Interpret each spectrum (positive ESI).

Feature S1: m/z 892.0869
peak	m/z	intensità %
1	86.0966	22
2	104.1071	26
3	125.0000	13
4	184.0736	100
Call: By mass alone: 104.1071 C5H14NO+, 86.0966 C5H12N+. Observed at 10.4 min.

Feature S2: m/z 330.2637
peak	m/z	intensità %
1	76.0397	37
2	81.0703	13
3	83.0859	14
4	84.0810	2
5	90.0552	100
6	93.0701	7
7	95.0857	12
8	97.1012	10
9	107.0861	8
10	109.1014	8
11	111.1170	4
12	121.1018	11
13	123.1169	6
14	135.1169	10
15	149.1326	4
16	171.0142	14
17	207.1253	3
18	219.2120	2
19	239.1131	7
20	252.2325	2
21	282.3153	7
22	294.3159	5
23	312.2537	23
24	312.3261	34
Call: By mass alone: 123.1169 C9H15+, 121.1018 C9H13+, 109.1014 C8H13+, 107.0861 C8H11+, 97.1012 C7H13+, 95.0857 C7H11+, 93.0701 C7H9+, 90.0552 C3H8NO2+, 83.0859 C6H11+, 81.0703 C6H9+, 76.0397 C2H6NO2+. Observed at 10.5 min.

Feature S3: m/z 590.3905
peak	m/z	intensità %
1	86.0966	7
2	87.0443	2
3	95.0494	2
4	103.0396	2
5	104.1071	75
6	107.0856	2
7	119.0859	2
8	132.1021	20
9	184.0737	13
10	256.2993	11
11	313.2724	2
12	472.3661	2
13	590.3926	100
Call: By mass alone: 132.1021 C6H14NO2+, 104.1071 C5H14NO+, 86.0966 C5H12N+. Observed at 10.4 min.

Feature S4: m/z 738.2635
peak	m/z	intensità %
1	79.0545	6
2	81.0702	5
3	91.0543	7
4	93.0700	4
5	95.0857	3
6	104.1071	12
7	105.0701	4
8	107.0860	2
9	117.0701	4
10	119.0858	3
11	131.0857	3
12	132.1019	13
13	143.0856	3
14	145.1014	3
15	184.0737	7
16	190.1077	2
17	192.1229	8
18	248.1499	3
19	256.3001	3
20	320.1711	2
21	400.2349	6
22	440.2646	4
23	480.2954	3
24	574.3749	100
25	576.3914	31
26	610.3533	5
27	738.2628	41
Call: By mass alone: 104.1071 C5H14NO+, 91.0543 C7H7+, 79.0545 C6H7+. Observed at 10.4 min.

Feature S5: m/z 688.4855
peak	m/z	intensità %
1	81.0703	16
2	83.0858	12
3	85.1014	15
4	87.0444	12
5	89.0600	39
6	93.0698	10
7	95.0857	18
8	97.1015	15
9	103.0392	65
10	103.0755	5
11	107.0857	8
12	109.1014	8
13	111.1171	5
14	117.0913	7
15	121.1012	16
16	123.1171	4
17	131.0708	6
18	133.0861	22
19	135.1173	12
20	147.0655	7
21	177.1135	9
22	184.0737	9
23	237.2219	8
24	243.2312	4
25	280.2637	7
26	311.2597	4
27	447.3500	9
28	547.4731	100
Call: By mass alone: 135.1173 C10H15+, 133.0861 C6H13O3+, 131.0708 C6H11O3+, 121.1012 C9H13+, 117.0913 C6H13O2+, 109.1014 C8H13+, 107.0857 C8H11+, 103.0392 C4H7O3+, 97.1015 C7H13+, 95.0857 C7H11+, 93.0698 C7H9+, 89.0600 C4H9O2+, 87.0444 C4H7O2+, 85.1014 C6H13+, 83.0858 C6H11+, 81.0703 C6H9+. Observed at 10.6 min.

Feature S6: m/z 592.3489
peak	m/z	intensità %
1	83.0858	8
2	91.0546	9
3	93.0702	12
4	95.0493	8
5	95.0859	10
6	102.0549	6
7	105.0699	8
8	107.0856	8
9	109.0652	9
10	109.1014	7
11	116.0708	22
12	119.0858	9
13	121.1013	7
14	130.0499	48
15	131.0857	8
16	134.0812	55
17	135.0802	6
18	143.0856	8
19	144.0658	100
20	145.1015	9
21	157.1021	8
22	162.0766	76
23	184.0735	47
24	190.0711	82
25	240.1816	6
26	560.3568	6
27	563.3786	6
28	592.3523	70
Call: By mass alone: 157.1021 C12H13+, 145.1015 C11H13+, 144.0658 C6H10NO3+, 143.0856 C11H11+, 134.0812 C5H12NO3+, 131.0857 C10H11+, 130.0499 C5H8NO3+, 121.1013 C9H13+, 119.0858 C9H11+, 116.0708 C5H10NO2+, 109.1014 C8H13+, 109.0652 C7H9O+, 107.0856 C8H11+, 105.0699 C8H9+, 102.0549 C4H8NO2+, 95.0859 C7H11+, 95.0493 C6H7O+, 93.0702 C7H9+, 91.0546 C7H7+, 83.0858 C6H11+. Observed at 10.1 min.

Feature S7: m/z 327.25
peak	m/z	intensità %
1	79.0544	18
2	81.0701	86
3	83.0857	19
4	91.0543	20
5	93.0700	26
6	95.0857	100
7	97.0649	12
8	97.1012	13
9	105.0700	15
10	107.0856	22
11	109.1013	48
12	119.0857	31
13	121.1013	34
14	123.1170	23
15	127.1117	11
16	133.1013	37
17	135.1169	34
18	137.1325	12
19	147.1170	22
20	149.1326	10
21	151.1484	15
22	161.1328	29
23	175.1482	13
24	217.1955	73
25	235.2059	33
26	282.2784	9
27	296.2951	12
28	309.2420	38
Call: By mass alone: 123.1170 C9H15+, 121.1013 C9H13+, 119.0857 C9H11+, 109.1013 C8H13+, 107.0856 C8H11+, 105.0700 C8H9+, 97.1012 C7H13+, 97.0649 C6H9O+, 95.0857 C7H11+, 93.0700 C7H9+, 91.0543 C7H7+, 83.0857 C6H11+, 81.0701 C6H9+, 79.0544 C6H7+. Observed at 10.2 min.

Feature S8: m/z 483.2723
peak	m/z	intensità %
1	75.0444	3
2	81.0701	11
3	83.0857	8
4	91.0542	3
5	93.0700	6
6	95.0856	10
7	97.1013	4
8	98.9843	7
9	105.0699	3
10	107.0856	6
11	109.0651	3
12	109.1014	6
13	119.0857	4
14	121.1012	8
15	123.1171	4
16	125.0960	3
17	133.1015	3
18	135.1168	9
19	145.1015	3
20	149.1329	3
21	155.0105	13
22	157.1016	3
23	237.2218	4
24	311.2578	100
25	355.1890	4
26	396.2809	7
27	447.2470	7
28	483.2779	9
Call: By mass alone: 135.1168 C10H15+, 121.1012 C9H13+, 109.1014 C8H13+, 107.0856 C8H11+, 95.0856 C7H11+, 93.0700 C7H9+, 83.0857 C6H11+, 81.0701 C6H9+. Observed at 10.2 min.

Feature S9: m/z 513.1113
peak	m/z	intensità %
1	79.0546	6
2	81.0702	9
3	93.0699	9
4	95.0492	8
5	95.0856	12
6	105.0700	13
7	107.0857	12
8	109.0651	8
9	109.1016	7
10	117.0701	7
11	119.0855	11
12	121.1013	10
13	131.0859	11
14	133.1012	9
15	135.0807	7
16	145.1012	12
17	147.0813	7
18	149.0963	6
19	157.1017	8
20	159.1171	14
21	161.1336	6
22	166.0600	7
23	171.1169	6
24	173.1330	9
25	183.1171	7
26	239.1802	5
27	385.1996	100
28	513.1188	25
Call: By mass alone: 173.1330 C13H17+, 171.1169 C13H15+, 159.1171 C12H15+, 157.1017 C12H13+, 149.0963 C10H13O+, 145.1012 C11H13+, 135.0807 C9H11O+, 133.1012 C10H13+, 131.0859 C10H11+, 121.1013 C9H13+, 119.0855 C9H11+, 117.0701 C9H9+, 109.1016 C8H13+, 109.0651 C7H9O+, 107.0857 C8H11+, 105.0700 C8H9+, 95.0856 C7H11+, 93.0699 C7H9+, 81.0702 C6H9+, 79.0546 C6H7+. Observed at 10.1 min.

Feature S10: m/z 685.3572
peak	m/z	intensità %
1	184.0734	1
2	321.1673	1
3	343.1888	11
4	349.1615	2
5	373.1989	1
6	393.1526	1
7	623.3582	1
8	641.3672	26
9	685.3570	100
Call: No annotation. Observed at 10.3 min.

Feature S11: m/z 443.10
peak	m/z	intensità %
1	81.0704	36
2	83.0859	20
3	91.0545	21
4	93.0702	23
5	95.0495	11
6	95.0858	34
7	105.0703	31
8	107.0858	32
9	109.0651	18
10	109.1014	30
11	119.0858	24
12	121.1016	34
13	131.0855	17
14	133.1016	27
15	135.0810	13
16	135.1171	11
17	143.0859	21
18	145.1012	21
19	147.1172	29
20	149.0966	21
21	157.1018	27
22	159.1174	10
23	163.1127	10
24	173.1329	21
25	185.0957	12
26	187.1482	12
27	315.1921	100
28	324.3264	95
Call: By mass alone: 173.1329 C13H17+, 163.1127 C11H15O+, 159.1174 C12H15+, 157.1018 C12H13+, 149.0966 C10H13O+, 147.1172 C11H15+, 145.1012 C11H13+, 143.0859 C11H11+, 135.1171 C10H15+, 135.0810 C9H11O+, 133.1016 C10H13+, 131.0855 C10H11+, 121.1016 C9H13+, 119.0858 C9H11+, 109.1014 C8H13+, 109.0651 C7H9O+, 107.0858 C8H11+, 105.0703 C8H9+, 95.0858 C7H11+, 95.0495 C6H7O+, 93.0702 C7H9+, 91.0545 C7H7+, 83.0859 C6H11+, 81.0704 C6H9+. Observed at 10.5 min.

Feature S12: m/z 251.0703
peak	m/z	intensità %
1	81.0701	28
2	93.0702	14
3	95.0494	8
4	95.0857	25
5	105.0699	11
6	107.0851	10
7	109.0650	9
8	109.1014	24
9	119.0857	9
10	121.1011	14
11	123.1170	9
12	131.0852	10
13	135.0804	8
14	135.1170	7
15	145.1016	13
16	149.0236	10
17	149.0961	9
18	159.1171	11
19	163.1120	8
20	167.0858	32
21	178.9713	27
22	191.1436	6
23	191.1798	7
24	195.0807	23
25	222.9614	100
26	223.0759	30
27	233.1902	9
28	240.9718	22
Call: By mass alone: 109.1014 C8H13+, 109.0650 C7H9O+, 95.0857 C7H11+, 95.0494 C6H7O+, 93.0702 C7H9+, 81.0701 C6H9+. Observed at 10.3 min.

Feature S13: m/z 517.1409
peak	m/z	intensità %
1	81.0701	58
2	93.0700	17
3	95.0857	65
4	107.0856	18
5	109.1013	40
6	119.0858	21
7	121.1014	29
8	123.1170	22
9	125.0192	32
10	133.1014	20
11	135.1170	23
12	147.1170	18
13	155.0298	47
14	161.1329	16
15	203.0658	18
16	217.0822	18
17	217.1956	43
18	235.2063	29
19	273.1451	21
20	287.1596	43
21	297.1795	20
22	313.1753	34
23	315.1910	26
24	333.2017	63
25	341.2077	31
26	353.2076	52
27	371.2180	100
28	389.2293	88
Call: By mass alone: 161.1329 C12H17+, 147.1170 C11H15+, 135.1170 C10H15+, 133.1014 C10H13+, 123.1170 C9H15+, 121.1014 C9H13+, 119.0858 C9H11+, 109.1013 C8H13+, 107.0856 C8H11+, 95.0857 C7H11+, 93.0700 C7H9+, 81.0701 C6H9+. Observed at 10.2 min.

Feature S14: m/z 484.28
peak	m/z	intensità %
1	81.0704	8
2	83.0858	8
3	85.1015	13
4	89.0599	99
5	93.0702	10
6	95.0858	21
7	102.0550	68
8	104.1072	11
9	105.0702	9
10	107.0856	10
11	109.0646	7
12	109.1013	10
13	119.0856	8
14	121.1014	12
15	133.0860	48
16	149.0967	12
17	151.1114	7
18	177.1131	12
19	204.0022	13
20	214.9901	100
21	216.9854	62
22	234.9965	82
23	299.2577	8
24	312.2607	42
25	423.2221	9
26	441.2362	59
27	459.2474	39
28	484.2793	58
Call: By mass alone: 149.0967 C10H13O+, 121.1014 C9H13+, 119.0856 C9H11+, 109.1013 C8H13+, 107.0856 C8H11+, 105.0702 C8H9+, 104.1072 C5H14NO+, 102.0550 C4H8NO2+, 95.0858 C7H11+, 93.0702 C7H9+, 89.0599 C4H9O2+, 85.1015 C6H13+, 83.0858 C6H11+, 81.0704 C6H9+. Observed at 10.3 min.

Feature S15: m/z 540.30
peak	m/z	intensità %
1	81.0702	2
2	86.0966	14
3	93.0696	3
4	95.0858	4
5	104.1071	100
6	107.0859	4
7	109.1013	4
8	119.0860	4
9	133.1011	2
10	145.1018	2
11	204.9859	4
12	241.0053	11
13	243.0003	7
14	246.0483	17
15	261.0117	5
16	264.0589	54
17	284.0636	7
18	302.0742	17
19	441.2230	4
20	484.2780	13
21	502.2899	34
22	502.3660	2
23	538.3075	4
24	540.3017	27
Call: By mass alone: 104.1071 C5H14NO+, 86.0966 C5H12N+. Observed at 10.3 min.

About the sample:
Source given for the study: Pseudonitzschia
Mass spectrometer: Q-Exactive
Sample: material: coastal seawater dissolved organic matter; setting: coastal seawater site; extract: unfiltered
Project: Pseudonitzschia Metabolomes
MassIVE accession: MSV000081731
